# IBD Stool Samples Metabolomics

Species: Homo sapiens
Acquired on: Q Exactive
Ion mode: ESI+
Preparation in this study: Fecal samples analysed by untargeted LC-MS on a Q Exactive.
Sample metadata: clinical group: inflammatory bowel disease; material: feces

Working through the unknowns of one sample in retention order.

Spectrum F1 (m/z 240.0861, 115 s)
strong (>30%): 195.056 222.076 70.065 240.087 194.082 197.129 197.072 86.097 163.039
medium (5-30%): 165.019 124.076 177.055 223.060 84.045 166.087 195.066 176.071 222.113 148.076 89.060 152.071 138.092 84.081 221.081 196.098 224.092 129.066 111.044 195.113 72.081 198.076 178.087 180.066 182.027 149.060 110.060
Likely formula C11H13NO5 ([M+H]+, ion C11H14NO5+). This scan alone may not settle the call.
Annotated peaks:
- m/z 70.065 C4H8N+ (loss of C7H6O5)
- m/z 72.081 C4H10N+ (loss of C7H4O5)
- m/z 84.045 C4H6NO+ (loss of C7H8O4)
- m/z 84.081 C5H10N+ (loss of C6H4O5)
- m/z 89.060 C4H9O2+ (loss of C7H5NO3)
- m/z 110.060 C6H8NO+ (loss of C5H6O4)
- m/z 111.044 C6H7O2+ (loss of C5H7NO3)
- m/z 124.076 C7H10NO+ (loss of C4H4O4)
- m/z 138.092 C8H12NO+ (loss of C3H2O4)
- m/z 148.076 C9H10NO+ (loss of C2H4O4)
- m/z 149.060 C9H9O2+ (loss of C2H5NO3)
- m/z 152.071 C8H10NO2+ (loss of C3H4O3)
- m/z 163.039 C9H7O3+ (loss of C2H7NO2)
- m/z 165.019 C8H5O4+ (loss of C3H9NO)
- m/z 166.087 C9H12NO2+ (loss of C2H2O3)
- m/z 176.071 C10H10NO2+ (loss of CH2O2 + H2O)
- m/z 177.055 C10H9O3+ (loss of CH5NO2)
- m/z 178.087 C10H12NO2+ (loss of CH2O3)
- m/z 180.066 C9H10NO3+ (loss of C2H4O2)
- m/z 194.082 C10H12NO3+ (loss of CH2O2)
- m/z 195.066 C10H11O4+ (loss of CH3NO)
- m/z 196.098 C10H14NO3+ (loss of CO2)
- m/z 222.076 C11H12NO4+ (loss of H2O)
- m/z 223.060 C11H11O5+ (loss of NH3)
- m/z 240.087 C11H14NO5+ precursor

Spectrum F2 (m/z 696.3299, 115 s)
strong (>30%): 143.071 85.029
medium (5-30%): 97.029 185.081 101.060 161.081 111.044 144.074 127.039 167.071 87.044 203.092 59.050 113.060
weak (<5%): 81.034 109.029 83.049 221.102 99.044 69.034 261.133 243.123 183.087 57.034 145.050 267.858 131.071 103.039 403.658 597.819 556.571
Best ion formula, uncertain: C27H54NO19+.
Annotated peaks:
- m/z 59.050 C3H7O+
- m/z 81.034 C5H5O+
- m/z 83.049 C5H7O+
- m/z 85.029 C4H5O2+
- m/z 87.044 C4H7O2+
- m/z 97.029 C5H5O2+
- m/z 101.060 C5H9O2+
- m/z 109.029 C6H5O2+
- m/z 111.044 C6H7O2+
- m/z 113.060 C6H9O2+
- m/z 127.039 C6H7O3+
- m/z 143.071 C7H11O3+
- m/z 161.081 C7H13O4+
- m/z 167.071 C9H11O3+
- m/z 185.081 C9H13O4+
- m/z 203.092 C9H15O5+

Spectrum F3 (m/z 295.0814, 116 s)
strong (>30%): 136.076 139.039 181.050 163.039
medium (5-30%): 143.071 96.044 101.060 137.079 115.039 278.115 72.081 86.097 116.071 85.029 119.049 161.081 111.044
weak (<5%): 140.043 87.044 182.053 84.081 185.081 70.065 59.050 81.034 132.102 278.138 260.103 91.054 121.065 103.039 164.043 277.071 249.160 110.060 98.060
Best ion formula, uncertain: C14H15O7+.
Annotated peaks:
- m/z 85.029 C4H5O2+
- m/z 87.044 C4H7O2+
- m/z 101.060 C5H9O2+ (loss of C9H6O5)
- m/z 111.044 C6H7O2+ (loss of C8H8O5)
- m/z 115.039 C5H7O3+ (loss of C9H8O4)
- m/z 119.049 C8H7O+ (loss of C6H8O6)
- m/z 139.039 C7H7O3+ (loss of C7H8O4)
- m/z 143.071 C7H11O3+ (loss of C7H4O4)
- m/z 163.039 C9H7O3+ (loss of C5H8O4)
- m/z 181.050 C9H9O4+ (loss of C5H6O3)

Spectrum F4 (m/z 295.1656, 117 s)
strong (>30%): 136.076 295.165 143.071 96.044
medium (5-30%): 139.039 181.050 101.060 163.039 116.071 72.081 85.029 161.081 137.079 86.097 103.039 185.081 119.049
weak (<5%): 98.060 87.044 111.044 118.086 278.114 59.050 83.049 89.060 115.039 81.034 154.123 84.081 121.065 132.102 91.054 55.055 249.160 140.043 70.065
Likely H-Tyr-Leu-OH, CC(C)CC(NC(=O)C(N)Cc1ccc(O)cc1)C(=O)O or a close isomer (C15H22N2O4, [M+H]+). Likely class: Carboxylic acids and derivatives.
Annotated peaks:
- m/z 72.081 C4H10N+
- m/z 85.029 C4H5O2+
- m/z 86.097 C5H12N+
- m/z 87.044 C4H7O2+
- m/z 96.044 C5H6NO+ (loss of C10H17NO3)
- m/z 98.060 C5H8NO+ (loss of C10H15NO3)
- m/z 101.060 C5H9O2+ (loss of C10H14N2O2)
- m/z 103.039 C4H7O3+ (loss of C11H16N2O)
- m/z 111.044 C6H7O2+ (loss of C9H16N2O2)
- m/z 116.071 C5H10NO2+ (loss of C10H13NO2)
- m/z 118.086 C5H12NO2+ (loss of C10H11NO2)
- m/z 119.049 C8H7O+ (loss of C7H16N2O3)
- m/z 136.076 C8H10NO+ (loss of C7H13NO3)
- m/z 139.039 C7H7O3+ (loss of C8H16N2O)
- m/z 143.071 C7H11O3+ (loss of C8H12N2O)
- m/z 161.081 C7H13O4+ (loss of C8H10N2)
- m/z 163.039 C9H7O3+ (loss of C6H16N2O)
- m/z 181.050 C9H9O4+ (loss of C6H14N2)
- m/z 185.081 C9H13O4+ (loss of C6H10N2)
- m/z 295.165 C15H23N2O4+ precursor
Structure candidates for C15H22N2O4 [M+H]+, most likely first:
- H-Tyr-Ile-OH, CCC(C)C(NC(=O)C(N)Cc1ccc(O)cc1)C(=O)O: 11%
- H-Tyr-Leu-OH, CC(C)CC(NC(=O)C(N)Cc1ccc(O)cc1)C(=O)O: 10%
- other: 79%

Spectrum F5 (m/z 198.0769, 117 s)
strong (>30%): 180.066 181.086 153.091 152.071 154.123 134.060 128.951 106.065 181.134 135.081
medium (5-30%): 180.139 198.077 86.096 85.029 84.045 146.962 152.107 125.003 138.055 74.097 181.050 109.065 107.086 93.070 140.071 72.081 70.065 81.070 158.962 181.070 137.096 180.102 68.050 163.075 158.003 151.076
Best ion formula, uncertain: C9H12NO4+.

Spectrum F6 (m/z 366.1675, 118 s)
strong (>30%): 173.092 320.161 120.081 86.097 70.066 84.081 102.055 201.087 72.081 166.087 166.098 84.045
medium (5-30%): 366.166 110.071 155.082 116.071 350.172 219.149 139.039 350.124 81.034 159.092 175.123 136.076 184.109 85.029 195.114 129.103 321.164 175.039 349.151 98.097 137.060 132.066 130.086 138.055
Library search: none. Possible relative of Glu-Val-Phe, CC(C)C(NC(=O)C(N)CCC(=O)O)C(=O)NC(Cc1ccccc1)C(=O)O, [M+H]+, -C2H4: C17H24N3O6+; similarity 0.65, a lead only. Formula candidates: C17H24N3O6+ 0.26. Fragments with one fitting formula: 173.092 C7H13N2O3+, 166.098 C8H12N3O+, 166.087 C9H12NO2+, 159.092 C10H11N2+, 155.082 C7H11N2O2+, 139.039 C7H7O3+, 138.055 C7H8NO2+, 137.060 C8H9O2+, 136.076 C8H10NO+, 132.066 C5H10NO3+, 130.086 C6H12NO2+, 129.103 C6H13N2O+, 120.081 C8H10N+, 116.071 C5H10NO2+, 110.071 C5H8N3+, 102.055 C4H8NO2+, 98.097 C6H12N+, 86.097 C5H12N+, 85.029 C4H5O2+, 84.081 C5H10N+, 84.045 C4H6NO+, 81.034 C5H5O+, 72.081 C4H10N+, 70.066 C4H8N+.

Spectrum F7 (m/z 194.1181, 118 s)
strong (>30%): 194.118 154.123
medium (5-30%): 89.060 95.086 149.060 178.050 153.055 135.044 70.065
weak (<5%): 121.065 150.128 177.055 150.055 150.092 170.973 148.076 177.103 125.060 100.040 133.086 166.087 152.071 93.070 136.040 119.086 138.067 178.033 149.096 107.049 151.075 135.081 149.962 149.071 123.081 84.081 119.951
Best ion formula, uncertain: C11H16NO2+.
Annotated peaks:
- m/z 70.065 C4H8N+ (loss of C7H8O2)
- m/z 84.081 C5H10N+ (loss of C6H6O2)
- m/z 93.070 C7H9+ (loss of C4H7NO2)
- m/z 95.086 C7H11+ (loss of C4H5NO2)
- m/z 100.040 C4H6NO2+ (loss of C7H10)
- m/z 107.049 C7H7O+ (loss of C4H9NO)
- m/z 119.086 C9H11+ (loss of C2H5NO2)
- m/z 121.065 C8H9O+ (loss of C3H7NO)
- m/z 123.081 C8H11O+ (loss of C3H5NO)
- m/z 125.060 C7H9O2+ (loss of C4H7N)
- m/z 135.044 C8H7O2+ (loss of C3H9N)
- m/z 135.081 C9H11O+ (loss of C2H5NO)
- m/z 136.040 C7H6NO2+ (loss of C4H10)
- m/z 148.076 C9H10NO+ (loss of C2H6O)
- m/z 149.060 C9H9O2+ (loss of C2H7N)
- m/z 149.096 C10H13O+ (loss of CH3NO)
- m/z 150.055 C8H8NO2+ (loss of C3H8)
- m/z 150.092 C9H12NO+ (loss of C2H4O)
- m/z 150.128 C10H16N+ (loss of CO2)
- m/z 151.075 C9H11O2+ (loss of C2H5N)
- m/z 152.071 C8H10NO2+ (loss of C3H6)
- m/z 166.087 C9H12NO2+ (loss of C2H4)
- m/z 194.118 C11H16NO2+ precursor

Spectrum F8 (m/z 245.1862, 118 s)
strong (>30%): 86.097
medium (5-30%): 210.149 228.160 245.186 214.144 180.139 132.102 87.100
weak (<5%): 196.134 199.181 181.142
Likely formula C12H24N2O3 ([M+H]+, ion C12H25N2O3+).
Annotated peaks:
- m/z 86.097 C5H12N+ (loss of C7H13NO3)
- m/z 132.102 C6H14NO2+ (loss of C6H11NO)
- m/z 180.139 C11H18NO+ (loss of CH7NO2)
- m/z 196.134 C11H18NO2+ (loss of CH7NO)
- m/z 210.149 C12H20NO2+ (loss of H2O + NH3)
- m/z 214.144 C11H20NO3+ (loss of CH5N)
- m/z 228.160 C12H22NO3+ (loss of NH3)
- m/z 245.186 C12H25N2O3+ precursor
Structure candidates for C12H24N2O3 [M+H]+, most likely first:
- Leucylleucine, CC(C)CC(N)C(=O)NC(CC(C)C)C(=O)O: 30%
- H-Leu-Ile-OH, CCC(C)C(NC(=O)C(N)CC(C)C)C(=O)O: 4%
- H-Ile-Leu-OH, CCC(C)C(N)C(=O)NC(CC(C)C)C(=O)O: 3%
- other: 63%

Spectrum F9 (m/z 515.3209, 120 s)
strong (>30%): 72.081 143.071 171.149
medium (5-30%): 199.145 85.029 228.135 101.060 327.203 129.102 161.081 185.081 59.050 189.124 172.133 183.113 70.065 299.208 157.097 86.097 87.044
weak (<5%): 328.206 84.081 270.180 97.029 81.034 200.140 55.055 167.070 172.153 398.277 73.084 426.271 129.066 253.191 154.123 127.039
Likely formula C23H42N6O7 ([M+H]+, ion C23H43N6O7+). Likely class: Carboxylic acids and derivatives.
Annotated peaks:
- m/z 55.055 C4H7+
- m/z 59.050 C3H7O+
- m/z 70.065 C4H8N+
- m/z 72.081 C4H10N+
- m/z 81.034 C5H5O+
- m/z 84.081 C5H10N+
- m/z 85.029 C4H5O2+
- m/z 86.097 C5H12N+
- m/z 87.044 C4H7O2+
- m/z 97.029 C5H5O2+
- m/z 101.060 C5H9O2+
- m/z 129.102 C6H13N2O+
- m/z 143.071 C7H11O3+
- m/z 157.097 C7H13N2O2+
- m/z 161.081 C7H13O4+
- m/z 167.070 C9H11O3+
- m/z 171.149 C9H19N2O+
- m/z 172.133 C9H18NO2+
- m/z 183.113 C9H15N2O2+
- m/z 185.081 C9H13O4+
- m/z 189.124 C8H17N2O3+
- m/z 199.145 C10H19N2O2+
- m/z 200.140 C9H18N3O2+
- m/z 228.135 C10H18N3O3+
- m/z 299.208 C14H27N4O3+
- m/z 327.203 C15H27N4O4+ (loss of C8H16N2O3)
Structure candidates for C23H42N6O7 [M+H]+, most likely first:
- CC(NC(=O)C(NC(=O)C(C)NC(=O)CNC(=O)C(NC(=O)C(N)C(C)C)C(C)C)C(C)C)C(=O)O (in silico): 13%
- other: 87%

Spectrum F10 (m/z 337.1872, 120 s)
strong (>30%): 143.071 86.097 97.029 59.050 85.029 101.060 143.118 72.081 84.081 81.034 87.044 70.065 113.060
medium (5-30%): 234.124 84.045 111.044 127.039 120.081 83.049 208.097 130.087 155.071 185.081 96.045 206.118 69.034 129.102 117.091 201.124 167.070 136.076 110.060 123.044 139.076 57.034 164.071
Best ion formula, uncertain: C16H25N4O4+. Another ion of the same compound would help confirm this.
Annotated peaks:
- m/z 57.034 C3H5O+
- m/z 59.050 C3H7O+
- m/z 69.034 C4H5O+
- m/z 70.065 C4H8N+
- m/z 72.081 C4H10N+
- m/z 81.034 C5H5O+
- m/z 83.049 C5H7O+
- m/z 84.045 C4H6NO+
- m/z 84.081 C5H10N+
- m/z 85.029 C4H5O2+
- m/z 86.097 C5H12N+
- m/z 87.044 C4H7O2+
- m/z 96.045 C5H6NO+
- m/z 97.029 C5H5O2+
- m/z 101.060 C5H9O2+
- m/z 110.060 C6H8NO+
- m/z 111.044 C6H7O2+
- m/z 113.060 C6H9O2+
- m/z 117.091 C6H13O2+
- m/z 120.081 C8H10N+
- m/z 123.044 C7H7O2+
- m/z 127.039 C6H7O3+
- m/z 129.102 C6H13N2O+
- m/z 130.087 C6H12NO2+
- m/z 136.076 C8H10NO+
- m/z 139.076 C8H11O2+ (loss of C8H14N4O2)
- m/z 143.071 C7H11O3+ (loss of C9H14N4O)
- m/z 143.118 C7H15N2O+ (loss of C9H10N2O3)
- m/z 155.071 C8H11O3+ (loss of C8H14N4O)
- m/z 164.071 C9H10NO2+ (loss of C7H15N3O2)
- m/z 167.070 C9H11O3+ (loss of C7H14N4O)
- m/z 185.081 C9H13O4+ (loss of C7H12N4)
- m/z 201.124 C9H17N2O3+ (loss of C7H8N2O)
- m/z 206.118 C12H16NO2+ (loss of C4H9N3O2)
- m/z 208.097 C11H14NO3+ (loss of C5H11N3O)
- m/z 234.124 C12H16N3O2+ (loss of C4H9NO2)

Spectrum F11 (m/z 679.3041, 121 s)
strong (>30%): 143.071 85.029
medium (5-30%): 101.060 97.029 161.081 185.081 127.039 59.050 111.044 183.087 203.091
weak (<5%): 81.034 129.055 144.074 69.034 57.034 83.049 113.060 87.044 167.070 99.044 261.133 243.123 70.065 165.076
Best ion formula, uncertain: C27H51O19+. Another ion of the same compound would help confirm this.
Annotated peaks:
- m/z 59.050 C3H7O+
- m/z 69.034 C4H5O+
- m/z 81.034 C5H5O+
- m/z 85.029 C4H5O2+
- m/z 97.029 C5H5O2+
- m/z 101.060 C5H9O2+
- m/z 111.044 C6H7O2+
- m/z 127.039 C6H7O3+
- m/z 129.055 C6H9O3+
- m/z 143.071 C7H11O3+
- m/z 161.081 C7H13O4+
- m/z 183.087 C6H15O6+
- m/z 185.081 C9H13O4+
- m/z 203.091 C9H15O5+

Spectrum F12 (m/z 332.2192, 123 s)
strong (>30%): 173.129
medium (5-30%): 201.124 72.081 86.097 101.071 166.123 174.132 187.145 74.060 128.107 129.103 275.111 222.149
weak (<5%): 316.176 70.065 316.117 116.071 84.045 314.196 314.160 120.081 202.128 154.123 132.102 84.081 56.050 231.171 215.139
Likely formula C15H29N3O5 ([M+H]+, ion C15H30N3O5+).
Annotated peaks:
- m/z 70.065 C4H8N+
- m/z 72.081 C4H10N+
- m/z 74.060 C3H8NO+
- m/z 86.097 C5H12N+
- m/z 101.071 C4H9N2O+
- m/z 128.107 C7H14NO+
- m/z 129.103 C6H13N2O+
- m/z 166.123 C10H16NO+ (loss of C5H14N2O4)
- m/z 173.129 C8H17N2O2+ (loss of C7H13NO3)
- m/z 187.145 C9H19N2O2+ (loss of C6H11NO3)
- m/z 201.124 C9H17N2O3+ (loss of C6H13NO2)
- m/z 222.149 C13H20NO2+ (loss of C2H10N2O3)
Structure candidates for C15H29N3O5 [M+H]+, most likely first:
- Thr-Val-Leu, CC(C)CC(NC(=O)C(NC(=O)C(N)C(C)O)C(C)C)C(=O)O: 20%
- Thr-Val-Ile, CCC(C)C(NC(=O)C(NC(=O)C(N)C(C)O)C(C)C)C(=O)O: 14%
- other: 66%

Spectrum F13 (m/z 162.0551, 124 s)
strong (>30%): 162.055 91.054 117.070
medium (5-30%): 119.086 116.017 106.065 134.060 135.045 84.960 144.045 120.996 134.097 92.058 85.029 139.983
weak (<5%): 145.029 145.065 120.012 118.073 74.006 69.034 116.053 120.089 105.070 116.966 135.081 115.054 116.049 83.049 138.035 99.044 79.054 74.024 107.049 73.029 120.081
Likely formula C9H7NO2 ([M+H]+, ion C9H8NO2+).
Annotated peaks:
- m/z 69.034 C4H5O+ (loss of C5H3NO)
- m/z 85.029 C4H5O2+ (loss of C5H3N)
- m/z 91.054 C7H7+ (loss of C2HNO2)
- m/z 106.065 C7H8N+ (loss of C2O2)
- m/z 134.060 C8H8NO+ (loss of CO)
- m/z 135.045 C8H7O2+ (loss of HCN)
- m/z 144.045 C9H6NO+ (loss of H2O)
- m/z 145.029 C9H5O2+ (loss of NH3)
- m/z 162.055 C9H8NO2+ precursor

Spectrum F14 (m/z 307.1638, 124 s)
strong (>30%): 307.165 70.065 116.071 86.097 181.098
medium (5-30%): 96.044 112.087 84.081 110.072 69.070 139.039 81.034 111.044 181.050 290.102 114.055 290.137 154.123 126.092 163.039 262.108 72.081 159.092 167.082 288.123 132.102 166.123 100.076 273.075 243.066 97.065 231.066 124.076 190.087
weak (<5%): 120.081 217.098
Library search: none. No confident formula. Mass differences fit NH3 to 290.137. Fragments with one fitting formula: 167.082 C8H11N2O2+, 166.123 C10H16NO+, 159.092 C10H11N2+, 154.123 C9H16NO+, 139.039 C7H7O3+, 132.102 C6H14NO2+, 126.092 C7H12NO+, 124.076 C7H10NO+, 120.081 C8H10N+, 116.071 C5H10NO2+, 114.055 C5H8NO2+, 112.087 C5H10N3+, 111.044 C6H7O2+, 110.072 C5H8N3+, 100.076 C5H10NO+, 97.065 C6H9O+, 96.044 C5H6NO+, 86.097 C5H12N+, 84.081 C5H10N+, 81.034 C5H5O+, 72.081 C4H10N+, 70.065 C4H8N+, 69.070 C5H9+.

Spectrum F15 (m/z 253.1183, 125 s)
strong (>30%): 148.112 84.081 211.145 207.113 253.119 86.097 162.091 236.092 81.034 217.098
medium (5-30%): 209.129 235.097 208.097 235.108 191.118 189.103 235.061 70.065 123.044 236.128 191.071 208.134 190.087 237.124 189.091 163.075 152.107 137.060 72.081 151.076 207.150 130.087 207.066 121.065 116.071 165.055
Likely formula C12H16N2O4 ([M+H]+, ion C12H17N2O4+).
Annotated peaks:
- m/z 70.065 C4H8N+ (loss of C8H9NO4)
- m/z 72.081 C4H10N+ (loss of C8H7NO4)
- m/z 81.034 C5H5O+ (loss of C7H12N2O3)
- m/z 84.081 C5H10N+ (loss of C7H7NO4)
- m/z 86.097 C5H12N+ (loss of C7H5NO4)
- m/z 116.071 C5H10NO2+ (loss of C7H7NO2)
- m/z 121.065 C8H9O+ (loss of C4H8N2O3)
- m/z 123.044 C7H7O2+ (loss of C5H10N2O2)
- m/z 130.087 C6H12NO2+ (loss of C6H5NO2)
- m/z 137.060 C8H9O2+ (loss of C4H8N2O2)
- m/z 148.112 C10H14N+ (loss of C2H3NO4)
- m/z 151.076 C9H11O2+ (loss of C3H6N2O2)
- m/z 152.107 C9H14NO+ (loss of C3H3NO3)
- m/z 162.091 C10H12NO+ (loss of C2H5NO3)
- m/z 163.075 C10H11O2+ (loss of C2H6N2O2)
- m/z 165.055 C9H9O3+ (loss of C3H8N2O)
- m/z 189.103 C11H13N2O+ (loss of CH2O2 + H2O)
- m/z 190.087 C11H12NO2+ (loss of CH5NO2)
- m/z 191.071 C11H11O3+ (loss of CH6N2O)
- m/z 191.118 C11H15N2O+ (loss of CH2O3)
- m/z 207.066 C11H11O4+ (loss of CH6N2)
- m/z 207.113 C11H15N2O2+ (loss of CH2O2)
- m/z 208.097 C11H14NO3+ (loss of CH3NO)
- m/z 209.129 C11H17N2O2+ (loss of CO2)
- m/z 217.098 C12H13N2O2+ (loss of 2 H2O)
- m/z 235.108 C12H15N2O3+ (loss of H2O)
- m/z 236.092 C12H14NO4+ (loss of NH3)
- m/z 253.119 C12H17N2O4+ precursor
Structure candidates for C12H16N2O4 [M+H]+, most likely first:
- 3-ethyl-2,5-pyrazinedipropanoic acid, CCc1nc(CCC(=O)O)cnc1CCC(=O)O: 8%
- NC(CCCCn1c(C=O)ccc1C=O)C(=O)O (in silico): 8%
- CCCN=CC=C1C=C(C(=O)O)NC(C(=O)O)C1: 4%
- NCCCCC(NC1=CC(=O)C(=O)C=C1)C(=O)O (in silico): 3%
- other: 77%

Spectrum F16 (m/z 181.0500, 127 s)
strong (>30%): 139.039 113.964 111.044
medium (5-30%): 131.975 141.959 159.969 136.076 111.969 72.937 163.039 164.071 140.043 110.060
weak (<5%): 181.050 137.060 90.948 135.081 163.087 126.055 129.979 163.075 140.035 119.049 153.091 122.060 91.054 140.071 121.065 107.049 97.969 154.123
Likely formula C9H8O4 ([M+H]+, ion C9H9O4+). Much of the strong signal is not assigned to this ion.
